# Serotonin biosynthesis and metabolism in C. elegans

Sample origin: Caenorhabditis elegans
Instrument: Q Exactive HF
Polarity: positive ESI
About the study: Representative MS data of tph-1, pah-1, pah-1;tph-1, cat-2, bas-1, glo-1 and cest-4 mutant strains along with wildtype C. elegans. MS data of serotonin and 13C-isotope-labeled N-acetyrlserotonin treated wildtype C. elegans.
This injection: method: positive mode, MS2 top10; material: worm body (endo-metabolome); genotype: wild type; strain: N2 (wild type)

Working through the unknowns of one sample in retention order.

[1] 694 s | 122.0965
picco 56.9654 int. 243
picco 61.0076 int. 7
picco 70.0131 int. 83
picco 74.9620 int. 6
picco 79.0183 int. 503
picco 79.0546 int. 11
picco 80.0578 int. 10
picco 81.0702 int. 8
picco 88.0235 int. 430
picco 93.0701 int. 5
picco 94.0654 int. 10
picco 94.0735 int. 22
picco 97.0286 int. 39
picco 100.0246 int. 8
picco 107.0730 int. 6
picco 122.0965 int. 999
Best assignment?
Ion formula probably C8H12N+. This spectrum alone may not be enough to confirm it. Much of the strong signal is not assigned to this ion.

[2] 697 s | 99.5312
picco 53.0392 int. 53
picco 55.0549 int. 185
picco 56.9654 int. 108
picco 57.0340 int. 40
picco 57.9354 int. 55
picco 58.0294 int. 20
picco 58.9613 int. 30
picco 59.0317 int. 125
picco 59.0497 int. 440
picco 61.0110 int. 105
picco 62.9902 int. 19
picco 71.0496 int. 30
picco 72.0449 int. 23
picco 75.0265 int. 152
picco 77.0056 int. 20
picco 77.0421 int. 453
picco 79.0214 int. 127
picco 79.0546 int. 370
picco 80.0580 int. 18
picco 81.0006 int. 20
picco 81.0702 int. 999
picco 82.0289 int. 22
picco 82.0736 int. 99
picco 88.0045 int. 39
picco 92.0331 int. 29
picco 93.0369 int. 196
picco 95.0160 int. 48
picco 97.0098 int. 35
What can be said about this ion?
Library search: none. No confident formula.

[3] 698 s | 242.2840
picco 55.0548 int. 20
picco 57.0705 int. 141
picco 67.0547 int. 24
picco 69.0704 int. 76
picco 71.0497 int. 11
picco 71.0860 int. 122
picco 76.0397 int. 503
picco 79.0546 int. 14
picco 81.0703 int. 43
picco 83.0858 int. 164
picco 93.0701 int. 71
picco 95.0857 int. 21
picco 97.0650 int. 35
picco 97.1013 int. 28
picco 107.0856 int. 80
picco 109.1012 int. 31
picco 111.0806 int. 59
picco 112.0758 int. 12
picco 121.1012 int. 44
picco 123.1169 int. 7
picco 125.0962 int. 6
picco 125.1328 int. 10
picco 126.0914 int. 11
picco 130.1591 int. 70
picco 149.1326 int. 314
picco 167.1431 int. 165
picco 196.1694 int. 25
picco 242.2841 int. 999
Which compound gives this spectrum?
Ion formula probably C16H36N+.

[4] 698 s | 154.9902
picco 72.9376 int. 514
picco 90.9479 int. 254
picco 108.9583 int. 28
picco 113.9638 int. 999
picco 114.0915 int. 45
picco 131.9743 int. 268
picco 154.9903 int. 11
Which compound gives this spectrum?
Reads as inorganic or metal-containing ion. (p = 0.80)

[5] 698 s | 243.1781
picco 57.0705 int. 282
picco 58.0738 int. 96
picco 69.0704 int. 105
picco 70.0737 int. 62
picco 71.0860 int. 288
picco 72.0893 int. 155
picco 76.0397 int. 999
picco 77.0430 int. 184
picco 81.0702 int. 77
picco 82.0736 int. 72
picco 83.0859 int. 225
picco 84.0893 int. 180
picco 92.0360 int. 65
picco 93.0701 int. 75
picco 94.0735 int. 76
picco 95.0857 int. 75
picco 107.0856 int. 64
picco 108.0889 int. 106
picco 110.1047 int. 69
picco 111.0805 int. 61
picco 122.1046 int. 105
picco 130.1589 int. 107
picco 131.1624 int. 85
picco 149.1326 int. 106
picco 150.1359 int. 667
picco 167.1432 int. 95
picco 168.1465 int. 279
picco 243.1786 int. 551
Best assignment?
Composition C13H24NO3+; not identified further. Class: Carboxylic acids and derivatives. The selected precursor is its M+1 isotope peak. (p = 0.98)

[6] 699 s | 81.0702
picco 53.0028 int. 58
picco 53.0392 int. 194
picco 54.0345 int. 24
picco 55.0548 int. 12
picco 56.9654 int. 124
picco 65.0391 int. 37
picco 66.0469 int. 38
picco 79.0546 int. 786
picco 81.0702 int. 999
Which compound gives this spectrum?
Composition C6H9+; not identified further. May be an in-source fragment.

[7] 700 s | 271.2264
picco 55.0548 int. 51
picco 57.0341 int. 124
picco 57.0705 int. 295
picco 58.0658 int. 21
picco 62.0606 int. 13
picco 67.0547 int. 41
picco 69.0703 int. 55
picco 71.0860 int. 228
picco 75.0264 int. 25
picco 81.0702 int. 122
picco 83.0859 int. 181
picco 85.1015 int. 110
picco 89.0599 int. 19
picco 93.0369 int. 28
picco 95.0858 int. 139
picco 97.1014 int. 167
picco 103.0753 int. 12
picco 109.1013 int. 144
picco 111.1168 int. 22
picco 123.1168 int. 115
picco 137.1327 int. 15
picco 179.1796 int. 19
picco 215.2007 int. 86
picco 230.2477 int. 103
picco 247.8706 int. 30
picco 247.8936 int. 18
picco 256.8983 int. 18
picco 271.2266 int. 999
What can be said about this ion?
A weak lead: MG 13:0, C16H32O4, [M+H-H2O]+. (p = 0.53).
Fragment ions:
  271.2266 = C16H31O3+ (precursor)
  215.2007 = C13H27O2+
  179.1796 = C13H23+
  137.1327 = C10H17+
  123.1168 = C9H15+
  111.1168 = C8H15+
  109.1013 = C8H13+
  103.0753 = C5H11O2+
  97.1014 = C7H13+
  95.0858 = C7H11+
  85.1015 = C6H13+
  83.0859 = C6H11+
  81.0702 = C6H9+
  71.0860 = C5H11+
  69.0703 = C5H9+
  67.0547 = C5H7+
  57.0705 = C4H9+
  57.0341 = C3H5O+
  55.0548 = C4H7+

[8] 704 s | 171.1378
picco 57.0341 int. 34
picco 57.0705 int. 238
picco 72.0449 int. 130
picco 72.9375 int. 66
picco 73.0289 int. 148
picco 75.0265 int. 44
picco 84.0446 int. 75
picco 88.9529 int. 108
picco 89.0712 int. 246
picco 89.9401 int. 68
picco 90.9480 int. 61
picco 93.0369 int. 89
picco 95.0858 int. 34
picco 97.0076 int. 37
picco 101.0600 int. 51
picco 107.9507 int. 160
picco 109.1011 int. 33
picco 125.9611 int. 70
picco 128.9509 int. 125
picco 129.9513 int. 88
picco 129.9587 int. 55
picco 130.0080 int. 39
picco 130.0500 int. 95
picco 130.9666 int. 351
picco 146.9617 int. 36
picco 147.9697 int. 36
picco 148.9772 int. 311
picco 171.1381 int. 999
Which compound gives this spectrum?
Ion formula probably C10H19O2+. This spectrum alone may not be enough to confirm it.

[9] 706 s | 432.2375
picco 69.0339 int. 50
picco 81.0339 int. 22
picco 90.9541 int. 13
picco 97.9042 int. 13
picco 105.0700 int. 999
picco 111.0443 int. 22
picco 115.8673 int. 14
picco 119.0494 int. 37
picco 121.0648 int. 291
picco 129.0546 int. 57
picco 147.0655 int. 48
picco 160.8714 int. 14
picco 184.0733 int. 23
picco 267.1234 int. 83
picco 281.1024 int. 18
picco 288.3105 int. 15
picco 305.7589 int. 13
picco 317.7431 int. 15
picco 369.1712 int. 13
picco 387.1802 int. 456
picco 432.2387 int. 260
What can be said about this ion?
Ion formula probably C24H34NO6+. (p = 0.85).
Fragment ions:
  432.2387 = C24H34NO6+ (precursor)
  387.1802 = C22H27O6+
  267.1234 = C14H19O5+
  147.0655 = C6H11O4+
  129.0546 = C6H9O3+
  121.0648 = C8H9O+
  105.0700 = C8H9+
  69.0339 = C4H5O+

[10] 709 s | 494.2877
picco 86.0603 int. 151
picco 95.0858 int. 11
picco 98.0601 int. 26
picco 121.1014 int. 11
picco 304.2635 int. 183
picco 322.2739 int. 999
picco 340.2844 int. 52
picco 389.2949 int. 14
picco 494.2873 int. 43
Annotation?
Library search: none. Candidate ion formulas, none certain: C30H40NO5+ (95% of fragment height). Small ions: 86.0603 C4H8NO+.

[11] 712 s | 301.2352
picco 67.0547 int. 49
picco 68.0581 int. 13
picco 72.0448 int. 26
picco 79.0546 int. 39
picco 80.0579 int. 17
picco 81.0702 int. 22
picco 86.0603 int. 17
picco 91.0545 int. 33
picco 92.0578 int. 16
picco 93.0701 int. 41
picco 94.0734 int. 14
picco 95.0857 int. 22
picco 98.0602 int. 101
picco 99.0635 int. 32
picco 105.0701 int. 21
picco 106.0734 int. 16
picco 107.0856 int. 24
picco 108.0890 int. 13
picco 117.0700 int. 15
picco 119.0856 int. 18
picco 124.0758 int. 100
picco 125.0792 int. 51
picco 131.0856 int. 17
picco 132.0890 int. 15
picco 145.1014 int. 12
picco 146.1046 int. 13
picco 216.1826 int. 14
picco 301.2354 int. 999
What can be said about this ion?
Ion formula probably C20H30NO+. The selected precursor is its M+1 isotope peak. (p = 0.87)

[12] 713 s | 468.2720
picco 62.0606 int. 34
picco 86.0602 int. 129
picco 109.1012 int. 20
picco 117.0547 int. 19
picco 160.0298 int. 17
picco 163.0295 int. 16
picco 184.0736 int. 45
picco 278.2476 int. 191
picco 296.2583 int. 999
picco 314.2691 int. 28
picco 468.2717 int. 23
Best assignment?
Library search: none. Candidate ion formulas, none certain: C21H43NO8P+ (91% of fragment height). If right, neutral C21H42NO8P, [M+H]+. Under C21H43NO8P+: fragments: 296.2583 C18H34NO2+, 278.2476 C18H32NO+, 184.0736 C5H15NO4P+, 86.0602 C4H8NO+.

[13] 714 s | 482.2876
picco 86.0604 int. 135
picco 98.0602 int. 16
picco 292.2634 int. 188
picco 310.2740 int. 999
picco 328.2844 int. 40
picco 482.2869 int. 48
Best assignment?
Ion formula probably C22H45NO8P+. (p = 0.65).
Fragment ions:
  482.2869 = C22H45NO8P+ (precursor)
  310.2740 = C19H36NO2+
  292.2634 = C19H34NO+
  86.0604 = C4H8NO+

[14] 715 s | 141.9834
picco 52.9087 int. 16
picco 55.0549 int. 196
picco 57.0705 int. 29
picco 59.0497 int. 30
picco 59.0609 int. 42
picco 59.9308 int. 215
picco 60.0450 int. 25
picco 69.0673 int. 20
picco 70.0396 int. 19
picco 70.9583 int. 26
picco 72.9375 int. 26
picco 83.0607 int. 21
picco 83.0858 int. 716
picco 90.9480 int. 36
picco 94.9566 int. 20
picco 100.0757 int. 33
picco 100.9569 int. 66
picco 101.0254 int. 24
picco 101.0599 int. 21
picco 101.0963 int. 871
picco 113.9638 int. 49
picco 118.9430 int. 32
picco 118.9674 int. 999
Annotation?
Reads as inorganic or metal-containing ion. (p = 0.80)

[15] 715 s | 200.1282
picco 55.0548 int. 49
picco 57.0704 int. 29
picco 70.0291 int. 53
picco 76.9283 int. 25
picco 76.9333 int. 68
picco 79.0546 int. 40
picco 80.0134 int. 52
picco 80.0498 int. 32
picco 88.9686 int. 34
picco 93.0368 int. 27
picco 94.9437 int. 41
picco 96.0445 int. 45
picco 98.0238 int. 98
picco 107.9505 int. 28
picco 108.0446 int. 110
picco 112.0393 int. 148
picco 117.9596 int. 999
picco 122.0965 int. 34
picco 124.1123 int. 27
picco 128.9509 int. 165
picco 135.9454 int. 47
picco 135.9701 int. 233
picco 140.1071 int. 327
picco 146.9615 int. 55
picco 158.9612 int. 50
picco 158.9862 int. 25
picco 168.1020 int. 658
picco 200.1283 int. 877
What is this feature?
Ion formula probably C10H18NO3+.
